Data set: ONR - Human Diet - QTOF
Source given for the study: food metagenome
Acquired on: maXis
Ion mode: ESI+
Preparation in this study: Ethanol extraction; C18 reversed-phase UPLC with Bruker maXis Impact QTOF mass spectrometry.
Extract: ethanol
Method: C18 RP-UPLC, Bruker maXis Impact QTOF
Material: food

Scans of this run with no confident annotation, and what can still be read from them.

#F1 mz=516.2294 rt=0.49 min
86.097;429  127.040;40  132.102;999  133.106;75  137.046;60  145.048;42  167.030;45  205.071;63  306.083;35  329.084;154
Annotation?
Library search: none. No confident formula. Small ions: 137.046 C5H5N4O+, 132.102 C6H14NO2+, 86.097 C5H12N+. Often a marker: 86.097 (leucine or isoleucine immonium); isomers are possible.

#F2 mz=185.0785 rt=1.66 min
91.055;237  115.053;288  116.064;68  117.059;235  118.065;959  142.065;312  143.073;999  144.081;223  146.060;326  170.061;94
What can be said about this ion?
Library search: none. No confident formula. Small ions: 118.065 C8H8N+.

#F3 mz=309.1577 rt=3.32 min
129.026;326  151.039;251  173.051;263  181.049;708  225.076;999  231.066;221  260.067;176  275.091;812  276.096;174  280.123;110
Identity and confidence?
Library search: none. No confident formula.

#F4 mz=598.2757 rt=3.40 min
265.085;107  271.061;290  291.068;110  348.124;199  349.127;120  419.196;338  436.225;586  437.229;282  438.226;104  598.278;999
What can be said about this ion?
C31H40N3O9+; most likely C31H39N3O9 as [M+H]+. No structure assigned. Class: Organooxygen compounds. This scan alone may not settle the call.
Ranked candidates for C31H39N3O9 [M+H]+: O=C1C=Cc2ccc(OC3OC(CO)C(O)C(O)C3O)c(c2)Oc2ccc(cc2)C=CC(=O)NCCCNCCCCN1 (0.37) | O=C1C=Cc2ccc(cc2)Oc2cc(ccc2OC2OC(CO)C(O)C(O)C2O)C=CC(=O)NCCCNCCCCN1 (in silico) (0.05) | something else (0.58)
Peak formulas, by exact mass: 598.278 C31H40N3O9+ precursor | 438.226 C23H34O8+• | 436.225 C27H32O5+• | 419.196 C25H27N2O4+ loss of C6H13NO5 | 349.127 C16H19N3O6+• | 348.124 C21H18NO4+ | 271.061 C15H11O5+ | 265.085 C15H11N3O2+•

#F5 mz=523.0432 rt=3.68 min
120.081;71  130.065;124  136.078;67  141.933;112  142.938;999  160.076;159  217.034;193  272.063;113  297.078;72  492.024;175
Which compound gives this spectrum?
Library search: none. No confident formula. Small ions: 130.065 C9H8N+, 120.081 C8H10N+.

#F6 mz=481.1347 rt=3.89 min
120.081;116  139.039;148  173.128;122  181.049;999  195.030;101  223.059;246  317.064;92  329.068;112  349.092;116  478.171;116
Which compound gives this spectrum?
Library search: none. No confident formula. Precursor loses C5H8O4 to 349.092. Small ions: 173.128 C8H17N2O2+, 120.081 C8H10N+.

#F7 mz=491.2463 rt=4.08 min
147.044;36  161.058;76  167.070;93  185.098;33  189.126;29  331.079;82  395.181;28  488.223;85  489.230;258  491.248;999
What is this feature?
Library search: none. No confident formula. Small ions: 167.070 C9H11O3+.

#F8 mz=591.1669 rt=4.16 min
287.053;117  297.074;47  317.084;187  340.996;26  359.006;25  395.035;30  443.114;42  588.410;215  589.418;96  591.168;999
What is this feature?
The ion is C26H32NaO14+. This scan alone may not settle the call.
